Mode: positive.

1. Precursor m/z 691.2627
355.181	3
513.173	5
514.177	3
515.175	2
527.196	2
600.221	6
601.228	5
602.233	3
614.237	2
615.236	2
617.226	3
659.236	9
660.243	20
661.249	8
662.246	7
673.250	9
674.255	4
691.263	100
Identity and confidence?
Mass differences fit H2O to 673.250, CH4O to 659.236. Candidate ion formulas, none certain: C42H40N2NaO4S+ 0.08. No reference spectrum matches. Retention 2.9 min.

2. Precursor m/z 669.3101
97.029	1 [C5H5O2+]
109.069	1
123.051	1
134.074	2
147.090	2
163.035	1
173.069	1
184.050	4
231.152	1
337.093	1
338.092	1
347.085	1
507.196	1
507.255	15 [C25H40NaO9+ (C6H10O5 lost)]
508.260	3
643.233	2
657.267	1
669.311	100 [precursor]
Best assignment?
Best ion formula, uncertain: C31H50NaO14+. A better scan would help confirm this. Estimated probability 0.81. Retention 3.0 min.

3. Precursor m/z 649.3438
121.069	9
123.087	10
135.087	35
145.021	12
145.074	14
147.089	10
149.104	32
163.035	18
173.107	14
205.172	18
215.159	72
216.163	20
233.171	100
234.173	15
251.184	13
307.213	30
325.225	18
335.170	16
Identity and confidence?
No confident formula. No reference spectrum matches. Retention 3.0 min.

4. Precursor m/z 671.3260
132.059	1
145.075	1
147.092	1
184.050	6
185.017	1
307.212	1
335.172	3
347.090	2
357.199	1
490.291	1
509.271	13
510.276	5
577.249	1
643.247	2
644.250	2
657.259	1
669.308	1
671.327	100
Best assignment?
Mass differences fit C6H10O5 to 509.271. Low-mass fragments fit 147.092 C9H11N2+. No confident formula. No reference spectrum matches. Retention 3.0 min.

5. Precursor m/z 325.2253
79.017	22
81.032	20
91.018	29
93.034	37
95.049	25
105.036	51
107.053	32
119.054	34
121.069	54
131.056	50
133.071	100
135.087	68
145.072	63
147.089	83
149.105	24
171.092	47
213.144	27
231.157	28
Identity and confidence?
Low-mass fragments fit 95.049 C6H7O+, 93.034 C6H5O+. No confident formula. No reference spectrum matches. Retention 3.1 min.

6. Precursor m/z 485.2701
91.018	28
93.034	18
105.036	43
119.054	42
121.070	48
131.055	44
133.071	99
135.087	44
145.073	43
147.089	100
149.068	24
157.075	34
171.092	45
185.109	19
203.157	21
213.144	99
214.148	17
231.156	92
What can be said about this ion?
Low-mass fragments fit 171.092 C11H11N2+. No confident formula. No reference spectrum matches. Retention 3.1 min.

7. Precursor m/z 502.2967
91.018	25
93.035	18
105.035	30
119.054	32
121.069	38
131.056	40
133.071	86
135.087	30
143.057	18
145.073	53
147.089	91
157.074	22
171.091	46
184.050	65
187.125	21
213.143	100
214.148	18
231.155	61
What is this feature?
Low-mass fragments fit 171.091 C11H11N2+. No confident formula. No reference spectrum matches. Retention 3.1 min.

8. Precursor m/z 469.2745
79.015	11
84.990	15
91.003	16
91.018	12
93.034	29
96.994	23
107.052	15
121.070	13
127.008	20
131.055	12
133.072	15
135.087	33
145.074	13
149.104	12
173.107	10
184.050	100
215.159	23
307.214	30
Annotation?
Low-mass fragments fit 173.107 C11H13N2+, 93.034 C6H5O+. No confident formula. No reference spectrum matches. Retention 3.2 min.

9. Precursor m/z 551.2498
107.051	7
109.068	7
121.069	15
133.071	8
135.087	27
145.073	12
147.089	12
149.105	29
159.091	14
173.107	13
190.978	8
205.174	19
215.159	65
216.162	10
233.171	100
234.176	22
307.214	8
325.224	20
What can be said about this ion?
Low-mass fragments fit 173.107 C11H13N2+, 159.091 C10H11N2+. No confident formula. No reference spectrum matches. Retention 3.3 min.

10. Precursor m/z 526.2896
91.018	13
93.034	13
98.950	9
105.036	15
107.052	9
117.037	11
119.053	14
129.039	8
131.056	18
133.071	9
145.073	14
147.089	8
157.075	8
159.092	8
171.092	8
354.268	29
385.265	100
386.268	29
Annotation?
Low-mass fragments fit 171.092 C11H11N2+, 159.092 C10H11N2+, 93.034 C6H5O+. No confident formula. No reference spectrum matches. Retention 3.3 min.

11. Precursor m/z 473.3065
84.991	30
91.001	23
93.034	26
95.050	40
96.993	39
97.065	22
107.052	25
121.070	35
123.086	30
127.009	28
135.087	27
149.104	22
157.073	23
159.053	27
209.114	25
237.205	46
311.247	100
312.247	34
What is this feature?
Low-mass fragments fit 97.065 C6H9O+, 95.050 C6H7O+, 93.034 C6H5O+. No confident formula. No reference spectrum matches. Retention 3.4 min.

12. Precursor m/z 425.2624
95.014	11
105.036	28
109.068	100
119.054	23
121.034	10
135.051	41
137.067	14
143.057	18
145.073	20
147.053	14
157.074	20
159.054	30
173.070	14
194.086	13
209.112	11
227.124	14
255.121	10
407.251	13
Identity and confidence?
Mass differences fit H2O to 407.251. No confident formula. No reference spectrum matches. Retention 3.4 min.

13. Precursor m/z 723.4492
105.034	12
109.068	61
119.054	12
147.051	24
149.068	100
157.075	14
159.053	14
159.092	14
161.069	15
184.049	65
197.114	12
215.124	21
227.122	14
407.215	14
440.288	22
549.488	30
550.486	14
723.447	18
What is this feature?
Low-mass fragments fit 159.092 C10H11N2+. No confident formula. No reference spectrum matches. Retention 3.5 min.

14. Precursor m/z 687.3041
149.069	22
412.158	29 [C17H24N4O8+•]
440.155	81 [C18H24N4O9+•]
441.156	25
458.167	86 [C23H26N2O8+•]
459.170	28
561.247	35
605.241	37
606.240	22
609.268	26 [C32H39N3O9+•]
623.251	40 [C35H35N4O7+ (C2H8O2 lost)]
627.280	37 [C35H39N4O7+ (C2H4O2 lost)]
637.268	38
653.263	95
654.266	45
655.277	100 [C36H39N4O8+ (CH4O lost)]
656.280	52
687.305	27 [precursor]
Best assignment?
Best ion formula, uncertain: C37H43N4O9+. A better scan would help confirm this. Estimated probability 0.69. Retention 3.5 min.

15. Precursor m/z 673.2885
149.069	13
184.050	48
253.116	11
404.189	32
432.186	12
492.210	21 [C24H32N2O9+•]
493.213	10
549.211	27 [C31H33O9+ (C5H8N4 lost)]
550.214	11
553.242	13 [C31H37O9+ (C5H4N4 lost)]
554.248	11 [C29H36N3O8+ (C7H5NO lost)]
581.239	42 [C33H33N4O6+ (C3H8O3 lost)]
582.244	17
613.267	43 [C34H37N4O7+ (C2H4O2 lost)]
614.269	20
641.262	100 [C35H37N4O8+ (CH4O lost)]
642.265	40
673.289	13 [precursor]
What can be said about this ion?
Ion C36H41N4O9+, likely [M+H]+ of C36H40N4O9; structure open. Estimated probability 0.83. Retention 3.5 min.

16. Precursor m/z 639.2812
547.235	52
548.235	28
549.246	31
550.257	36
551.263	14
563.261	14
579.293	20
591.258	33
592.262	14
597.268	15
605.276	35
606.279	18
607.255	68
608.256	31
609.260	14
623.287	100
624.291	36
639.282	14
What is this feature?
Best ion formula, uncertain: C36H39N4O7+. A better scan would help confirm this. Retention 3.6 min.

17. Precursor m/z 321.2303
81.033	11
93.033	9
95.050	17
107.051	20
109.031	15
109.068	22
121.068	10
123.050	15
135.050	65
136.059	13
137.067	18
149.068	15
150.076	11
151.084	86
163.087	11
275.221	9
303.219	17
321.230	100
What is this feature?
Mass differences fit H2O to 303.219. Low-mass fragments fit 93.033 C6H5O+. No confident formula. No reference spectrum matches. Retention 3.7 min.

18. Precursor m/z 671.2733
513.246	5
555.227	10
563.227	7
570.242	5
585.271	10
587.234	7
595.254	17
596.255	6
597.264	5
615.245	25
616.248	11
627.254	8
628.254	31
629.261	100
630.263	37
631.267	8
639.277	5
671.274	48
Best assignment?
Mass differences fit C2H2O to 629.261, C3H2O3 to 585.271. No confident formula. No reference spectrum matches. Retention 3.8 min.

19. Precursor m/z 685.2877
115.054	100 [C9H7+]
116.038	44 [C7H4N2+•]
133.067	33
172.082	30
426.325	54
539.261	25 [C29H37N3O7+•]
566.253	27 [C35H36NO6+ (C2H5N3O3 lost)]
579.225	45
594.246	39 [C31H36N3O9+ (C6H5N lost)]
595.256	38 [C34H35N4O6+ (C3H6O3 lost)]
621.236	33 [C35H33N4O7+ (C2H8O2 lost)]
627.275	24
653.260	84 [C36H37N4O8+ (CH4O lost)]
654.263	37
655.275	46 [C36H39N4O8+ (CH2O lost)]
682.542	91
683.538	63
685.288	81 [precursor]
Best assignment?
Ion C37H41N4O9+, likely [M+H]+ of C37H40N4O9; structure open. A better scan would help confirm this. Estimated probability 0.73. Retention 3.8 min.

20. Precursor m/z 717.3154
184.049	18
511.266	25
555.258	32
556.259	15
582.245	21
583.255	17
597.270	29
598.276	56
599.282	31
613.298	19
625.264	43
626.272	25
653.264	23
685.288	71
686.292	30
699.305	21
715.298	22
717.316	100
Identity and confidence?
Mass differences fit CH4O to 685.288. No confident formula. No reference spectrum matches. Retention 3.8 min.

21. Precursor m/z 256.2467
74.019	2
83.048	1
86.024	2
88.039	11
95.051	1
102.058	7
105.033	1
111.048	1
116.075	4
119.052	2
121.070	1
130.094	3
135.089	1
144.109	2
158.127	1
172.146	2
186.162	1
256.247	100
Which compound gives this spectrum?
No confident formula. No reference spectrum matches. Retention 3.8 min.

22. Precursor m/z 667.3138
184.051	14
507.237	10
519.237	9 [C31H35O7+ (C7H8N4 lost)]
527.195	9 [C31H29NO7+•]
543.237	20
546.222	11 [C30H32N3O7+ (C8H11N lost)]
549.244	18
566.248	12
587.230	71 [C35H31N4O5+ (C3H12O2 lost)]
588.236	31
607.291	31 [C36H39N4O5+ (C2H4O2 lost)]
608.291	14
619.253	23 [C36H35N4O6+ (C2H8O lost)]
620.260	13
635.247	13
637.270	35
638.260	13
667.315	100 [precursor]
Best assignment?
Best ion formula, uncertain: C38H43N4O7+. A better scan would help confirm this. Estimated probability 0.77. Retention 3.9 min.

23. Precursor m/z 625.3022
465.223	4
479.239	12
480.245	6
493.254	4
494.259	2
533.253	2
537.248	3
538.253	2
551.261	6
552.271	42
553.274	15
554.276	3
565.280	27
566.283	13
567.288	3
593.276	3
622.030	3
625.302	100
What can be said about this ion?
Best ion formula, uncertain: C36H41N4O6+. A better scan would help confirm this. Retention 3.9 min.

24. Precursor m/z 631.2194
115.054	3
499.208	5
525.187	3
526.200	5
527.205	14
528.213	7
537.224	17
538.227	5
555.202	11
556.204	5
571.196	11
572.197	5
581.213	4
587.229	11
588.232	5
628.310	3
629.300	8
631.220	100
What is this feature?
Ion C36H31N4O7+, likely [M+H]+ of C36H30N4O7; structure open. Retention 3.9 min.

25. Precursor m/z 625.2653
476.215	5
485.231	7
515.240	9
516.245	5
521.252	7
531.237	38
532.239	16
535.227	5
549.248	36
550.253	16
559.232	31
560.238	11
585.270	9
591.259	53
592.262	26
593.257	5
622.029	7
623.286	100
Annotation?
Best ion formula, uncertain: C35H37N4O7+. A better scan would help confirm this. Retention 4.0 min.

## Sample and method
Sample origin: Pseudo-nitzschia multistriata
Acquired on: impact HD
Material: cells (endometabolome)
Study: Pseudo-nitzschia multistriata
Tags: Pseudo-nitzschia, Natural Products, Endometabolome, Exometabolome
